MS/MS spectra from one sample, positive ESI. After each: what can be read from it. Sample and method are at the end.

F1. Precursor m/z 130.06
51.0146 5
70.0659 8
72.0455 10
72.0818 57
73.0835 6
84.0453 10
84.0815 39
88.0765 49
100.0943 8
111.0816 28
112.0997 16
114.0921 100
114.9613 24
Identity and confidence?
Fragments with one fitting formula: 84.0453 C4H6NO+. Retention 8.1 min.

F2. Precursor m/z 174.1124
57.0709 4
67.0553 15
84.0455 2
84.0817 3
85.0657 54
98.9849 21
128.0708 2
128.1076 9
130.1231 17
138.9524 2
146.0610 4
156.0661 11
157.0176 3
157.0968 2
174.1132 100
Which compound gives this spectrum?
Fragments with one fitting formula: 130.1231 C7H16NO+, 128.1076 C7H14NO+, 85.0657 C5H9O+. Retention 8.5 min.

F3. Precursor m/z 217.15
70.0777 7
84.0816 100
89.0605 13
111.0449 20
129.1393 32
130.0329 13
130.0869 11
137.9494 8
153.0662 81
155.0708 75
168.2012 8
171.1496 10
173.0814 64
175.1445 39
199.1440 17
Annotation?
Fragments with one fitting formula: 129.1393 C7H17N2+, 84.0816 C5H10N+. Retention 9.6 min.

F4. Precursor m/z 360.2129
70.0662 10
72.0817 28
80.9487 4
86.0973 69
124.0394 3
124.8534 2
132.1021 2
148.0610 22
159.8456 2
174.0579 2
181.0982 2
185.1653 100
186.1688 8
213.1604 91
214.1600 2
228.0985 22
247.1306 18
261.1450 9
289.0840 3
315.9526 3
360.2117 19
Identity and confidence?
Fragments with one fitting formula: 86.0973 C5H12N+, 72.0817 C4H10N+, 70.0662 C4H8N+. Retention 10.4 min.

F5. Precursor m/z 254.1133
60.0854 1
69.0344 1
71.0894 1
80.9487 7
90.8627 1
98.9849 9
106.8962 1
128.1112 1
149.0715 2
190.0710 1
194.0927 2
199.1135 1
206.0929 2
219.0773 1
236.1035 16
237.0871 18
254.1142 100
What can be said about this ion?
Fragments with one fitting formula: 69.0344 C4H5O+. Retention 10.6 min.

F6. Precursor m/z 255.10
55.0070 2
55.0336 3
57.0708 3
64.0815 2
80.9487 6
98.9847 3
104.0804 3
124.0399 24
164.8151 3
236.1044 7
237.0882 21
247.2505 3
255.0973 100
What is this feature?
Fragments with one fitting formula: 124.0399 C6H6NO2+, 57.0708 C4H9+. Retention 10.6 min.

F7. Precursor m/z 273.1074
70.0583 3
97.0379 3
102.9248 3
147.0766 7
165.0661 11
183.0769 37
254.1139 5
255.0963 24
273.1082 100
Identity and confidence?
Fragments with one fitting formula: 147.0766 C5H11N2O3+. Retention 10.6 min.

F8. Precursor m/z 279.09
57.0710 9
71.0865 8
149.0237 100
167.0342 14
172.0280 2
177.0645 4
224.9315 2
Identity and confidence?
Fragments with one fitting formula: 71.0865 C5H11+. Retention 10.7 min.

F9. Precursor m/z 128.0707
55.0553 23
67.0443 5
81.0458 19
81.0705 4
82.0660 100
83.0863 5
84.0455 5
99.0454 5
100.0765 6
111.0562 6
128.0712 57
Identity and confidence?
Fragments with one fitting formula: 100.0765 C5H10NO+, 82.0660 C5H8N+, 81.0458 C4H5N2+. Retention 10.9 min.

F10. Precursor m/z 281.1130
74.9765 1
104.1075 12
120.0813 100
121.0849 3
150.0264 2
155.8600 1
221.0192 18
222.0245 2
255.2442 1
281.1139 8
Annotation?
Fragments with one fitting formula: 120.0813 C8H10N+, 104.1075 C5H14NO+. Retention 11.5 min.

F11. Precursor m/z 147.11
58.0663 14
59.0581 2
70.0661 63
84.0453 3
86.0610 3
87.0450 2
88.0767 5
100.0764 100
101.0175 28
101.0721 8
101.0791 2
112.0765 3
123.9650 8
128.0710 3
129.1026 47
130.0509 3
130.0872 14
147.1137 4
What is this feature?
Not annotated. Retention 12.0 min.

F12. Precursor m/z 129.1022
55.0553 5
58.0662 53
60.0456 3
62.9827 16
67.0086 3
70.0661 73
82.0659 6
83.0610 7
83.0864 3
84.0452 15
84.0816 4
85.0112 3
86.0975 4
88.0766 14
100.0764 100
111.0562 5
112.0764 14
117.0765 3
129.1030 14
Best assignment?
Fragments with one fitting formula: 100.0764 C5H10NO+, 84.0452 C4H6NO+, 70.0661 C4H8N+. Retention 12.0 min.

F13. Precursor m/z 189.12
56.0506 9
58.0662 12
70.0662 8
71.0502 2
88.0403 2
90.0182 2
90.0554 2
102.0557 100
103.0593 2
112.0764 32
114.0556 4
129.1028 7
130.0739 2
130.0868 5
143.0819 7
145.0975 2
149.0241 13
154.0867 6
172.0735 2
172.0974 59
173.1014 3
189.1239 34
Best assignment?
No confident match or formula. Retention 12.3 min.

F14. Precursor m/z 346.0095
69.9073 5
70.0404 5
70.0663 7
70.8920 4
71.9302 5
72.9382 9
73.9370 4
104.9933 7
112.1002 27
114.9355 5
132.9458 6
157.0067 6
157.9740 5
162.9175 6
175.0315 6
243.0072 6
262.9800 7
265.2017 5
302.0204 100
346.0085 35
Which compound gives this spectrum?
Reads as iron adduct ion (FeC10H14N2O8+). Retention 12.8 min.

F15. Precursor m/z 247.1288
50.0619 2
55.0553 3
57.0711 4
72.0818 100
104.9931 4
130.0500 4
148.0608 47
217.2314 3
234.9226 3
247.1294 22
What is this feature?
Fragments with one fitting formula: 72.0818 C4H10N+. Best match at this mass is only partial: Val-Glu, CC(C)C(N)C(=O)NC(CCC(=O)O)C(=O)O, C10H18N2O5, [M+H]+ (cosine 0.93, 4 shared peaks). Retention 13.4 min.

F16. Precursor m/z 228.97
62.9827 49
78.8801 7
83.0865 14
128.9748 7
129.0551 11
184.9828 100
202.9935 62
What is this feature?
Unknown. Retention 13.6 min.

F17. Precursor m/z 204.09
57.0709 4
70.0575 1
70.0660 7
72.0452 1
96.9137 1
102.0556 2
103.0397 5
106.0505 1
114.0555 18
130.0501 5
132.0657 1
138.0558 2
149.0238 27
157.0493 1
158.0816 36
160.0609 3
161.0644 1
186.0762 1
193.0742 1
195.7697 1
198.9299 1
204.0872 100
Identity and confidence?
Fragments with one fitting formula: 70.0660 C4H8N+. Retention 15.0 min.

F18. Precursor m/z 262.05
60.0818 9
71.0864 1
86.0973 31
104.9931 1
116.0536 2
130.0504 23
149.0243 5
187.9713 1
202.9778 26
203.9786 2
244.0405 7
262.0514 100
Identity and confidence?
Fragments with one fitting formula: 130.0504 C5H8NO3+, 86.0973 C5H12N+, 60.0818 C3H10N+. Retention 15.2 min.

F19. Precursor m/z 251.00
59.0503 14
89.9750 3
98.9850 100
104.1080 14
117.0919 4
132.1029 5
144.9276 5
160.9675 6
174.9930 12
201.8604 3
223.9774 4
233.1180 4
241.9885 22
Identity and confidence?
Likely inorganic or metal-containing ion. Retention 23.1 min.

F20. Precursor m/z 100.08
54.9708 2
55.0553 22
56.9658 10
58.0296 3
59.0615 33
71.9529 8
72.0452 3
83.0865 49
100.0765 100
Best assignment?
Unassigned. Retention 26.6 min.

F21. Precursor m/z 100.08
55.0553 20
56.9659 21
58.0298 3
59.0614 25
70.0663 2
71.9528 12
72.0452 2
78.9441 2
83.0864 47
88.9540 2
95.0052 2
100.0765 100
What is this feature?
No annotation. Retention 28.0 min.

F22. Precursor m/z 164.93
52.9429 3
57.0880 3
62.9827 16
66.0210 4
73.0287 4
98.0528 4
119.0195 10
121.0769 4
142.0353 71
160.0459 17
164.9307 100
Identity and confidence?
Not annotated. Retention 28.5 min.

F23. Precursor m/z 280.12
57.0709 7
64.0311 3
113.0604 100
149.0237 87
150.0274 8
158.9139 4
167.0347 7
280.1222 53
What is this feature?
Fragments with one fitting formula: 113.0604 C6H9O2+, 57.0709 C4H9+. Retention 32.2 min.

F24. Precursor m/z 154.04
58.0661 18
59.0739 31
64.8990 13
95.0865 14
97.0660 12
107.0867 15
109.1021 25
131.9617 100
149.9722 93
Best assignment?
Not annotated. Retention 40.0 min.

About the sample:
Organism or sample type: Burkholderia_sp
Mass spectrometer: Q Exactive
Preparation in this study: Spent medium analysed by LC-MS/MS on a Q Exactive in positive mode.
Material: spent medium
Method: Q Exactive, positive mode, LC-MS/MS
Strain: URHA0054
Treatment: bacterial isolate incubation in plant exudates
Dataset: Avena isolates exudates uptake
